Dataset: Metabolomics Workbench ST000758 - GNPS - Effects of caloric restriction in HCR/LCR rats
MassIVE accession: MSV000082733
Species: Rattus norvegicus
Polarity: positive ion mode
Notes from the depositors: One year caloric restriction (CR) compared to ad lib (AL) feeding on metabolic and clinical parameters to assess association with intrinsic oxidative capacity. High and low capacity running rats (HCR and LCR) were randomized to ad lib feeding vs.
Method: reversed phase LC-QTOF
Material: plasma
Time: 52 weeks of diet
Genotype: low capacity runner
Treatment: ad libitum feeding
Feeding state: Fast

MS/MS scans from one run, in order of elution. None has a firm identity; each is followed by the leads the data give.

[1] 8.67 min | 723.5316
  370.356   100
  369.351   77
  723.534   63 precursor
  706.586   16
  688.574   11
  319.227   6 C20H31O3+
  355.190   5
  337.237   4
  320.231   4
  88.113   4
  161.132   4
  302.221   4
  670.562   4
  301.217   4
Annotation: Ion formula probably C47H72NaO4+. Another ion of the same compound would help confirm this.

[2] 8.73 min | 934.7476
  899.708   100
  599.503   53
  573.490   25
  597.488   22
  619.470   11 C39H64NaO4+
  916.732   5
  907.700   5
  645.486   3
  917.700   3
  309.220   3
  337.274   3
  623.499   3
  931.719   2
  643.471   2
Annotation: Ion formula probably C57H101NNaO7+. Another ion of the same compound would help confirm this.

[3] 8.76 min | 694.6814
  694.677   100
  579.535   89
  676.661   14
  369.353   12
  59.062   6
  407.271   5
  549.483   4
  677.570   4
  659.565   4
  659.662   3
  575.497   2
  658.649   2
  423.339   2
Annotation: Likely inorganic or metal-containing ion. A better scan would help confirm this.

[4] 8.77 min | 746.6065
  369.351   100 C27H45+
  746.600   49
  711.563   7
  233.229   4
  161.134   3
  135.118   2
  243.211   2
  257.229   2
  711.588   2
  368.178   2
  287.270   2
  184.074   2
  395.365   2
  333.205   2
Annotation: Likely the lipid CE 22:6;O2 (C49H76O4, [M+NH4]+).

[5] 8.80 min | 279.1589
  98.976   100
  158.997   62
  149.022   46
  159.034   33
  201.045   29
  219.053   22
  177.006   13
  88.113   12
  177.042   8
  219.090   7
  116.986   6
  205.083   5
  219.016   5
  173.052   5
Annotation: Reads as calcium adduct ion (CaC10H27N2O4+).

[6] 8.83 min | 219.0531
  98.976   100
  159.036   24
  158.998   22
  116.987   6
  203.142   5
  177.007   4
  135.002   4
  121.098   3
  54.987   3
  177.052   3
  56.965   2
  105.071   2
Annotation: Likely metal adduct ion.

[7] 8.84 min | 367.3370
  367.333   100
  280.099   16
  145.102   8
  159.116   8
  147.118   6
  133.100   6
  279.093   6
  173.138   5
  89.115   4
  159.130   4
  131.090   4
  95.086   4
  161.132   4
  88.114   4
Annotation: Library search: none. Formula: undetermined. Small ions: 145.102 C11H13+, 95.086 C7H11+.

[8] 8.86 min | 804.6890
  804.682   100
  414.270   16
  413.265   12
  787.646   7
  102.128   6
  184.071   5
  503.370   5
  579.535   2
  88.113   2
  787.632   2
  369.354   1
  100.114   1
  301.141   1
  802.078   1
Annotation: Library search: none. Formula: undetermined. Small ions: 102.128 C6H16N+, 88.113 C5H14N+.

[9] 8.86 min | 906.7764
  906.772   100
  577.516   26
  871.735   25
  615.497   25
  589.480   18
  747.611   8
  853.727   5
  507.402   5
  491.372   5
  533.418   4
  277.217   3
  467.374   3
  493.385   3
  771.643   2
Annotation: Composition C55H104NO8+; not identified further.

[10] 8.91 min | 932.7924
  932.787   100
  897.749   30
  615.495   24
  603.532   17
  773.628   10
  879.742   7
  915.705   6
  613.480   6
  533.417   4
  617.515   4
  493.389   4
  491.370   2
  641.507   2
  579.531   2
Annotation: Composition C57H106NO8+; not identified further.

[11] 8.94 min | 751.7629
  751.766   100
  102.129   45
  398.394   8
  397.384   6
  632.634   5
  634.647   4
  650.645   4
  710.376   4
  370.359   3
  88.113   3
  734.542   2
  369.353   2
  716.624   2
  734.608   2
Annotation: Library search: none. Formula candidates: C48H99N2O3+ (54% of fragment height). Small ions: 102.129 C6H16N+, 88.113 C5H14N+.

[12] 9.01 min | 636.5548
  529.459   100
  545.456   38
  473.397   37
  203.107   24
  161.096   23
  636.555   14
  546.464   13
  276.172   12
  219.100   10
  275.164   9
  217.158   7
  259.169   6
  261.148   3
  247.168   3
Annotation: Ion C39H74NO5+, likely [M+NH4]+ of C39H70O5; structure open. Much of the strong signal is not assigned to this ion.

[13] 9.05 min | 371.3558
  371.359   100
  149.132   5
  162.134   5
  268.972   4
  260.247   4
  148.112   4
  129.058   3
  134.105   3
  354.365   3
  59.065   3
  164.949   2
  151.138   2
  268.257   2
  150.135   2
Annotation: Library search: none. Formula: undetermined. Small ions: 148.112 C10H14N+.

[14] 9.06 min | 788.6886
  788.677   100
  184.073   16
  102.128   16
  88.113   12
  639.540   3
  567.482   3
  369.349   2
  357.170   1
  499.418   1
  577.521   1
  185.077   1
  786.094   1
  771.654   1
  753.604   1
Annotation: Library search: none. Formula: undetermined. Small ions: 102.128 C6H16N+, 88.113 C5H14N+.

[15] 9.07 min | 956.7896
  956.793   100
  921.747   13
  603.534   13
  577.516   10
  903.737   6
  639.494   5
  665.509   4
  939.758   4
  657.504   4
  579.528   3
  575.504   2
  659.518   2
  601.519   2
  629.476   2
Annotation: Ion formula probably C59H106NO8+.
